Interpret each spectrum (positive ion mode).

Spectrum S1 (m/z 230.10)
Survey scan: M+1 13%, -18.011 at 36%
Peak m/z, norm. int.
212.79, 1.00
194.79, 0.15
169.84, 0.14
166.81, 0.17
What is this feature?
Tentative composition C10H16NO5+. The call may need more than this one scan. It comes off at 1182 s. CE 35.

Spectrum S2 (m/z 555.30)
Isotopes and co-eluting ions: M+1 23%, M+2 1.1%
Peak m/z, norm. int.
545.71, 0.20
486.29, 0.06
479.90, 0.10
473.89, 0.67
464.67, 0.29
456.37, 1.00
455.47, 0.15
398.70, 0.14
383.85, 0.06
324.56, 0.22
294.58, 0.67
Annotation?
Likely multiply charged ion. Another ion of the same compound would help confirm this. It comes off at 1507 s. CE 35.

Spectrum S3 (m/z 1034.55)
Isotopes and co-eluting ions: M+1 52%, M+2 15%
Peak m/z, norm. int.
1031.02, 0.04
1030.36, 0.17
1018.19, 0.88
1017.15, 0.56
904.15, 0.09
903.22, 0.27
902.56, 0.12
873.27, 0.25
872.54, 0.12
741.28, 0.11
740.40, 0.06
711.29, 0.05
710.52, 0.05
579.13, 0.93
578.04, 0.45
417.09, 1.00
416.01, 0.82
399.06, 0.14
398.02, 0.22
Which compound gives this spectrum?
Tentative composition C50H84NO21+. The call may need more than this one scan. It comes off at 1589 s. CE 35.

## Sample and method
Source given for the study: Solanum lycopersicum
Mass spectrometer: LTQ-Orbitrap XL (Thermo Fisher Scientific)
This injection: dev stage: stage 1 fruit; cultivar: Micro-Tom; tissue: fruit; organism: Solanum lycopersicum; ecotype: Micro-Tom
Study: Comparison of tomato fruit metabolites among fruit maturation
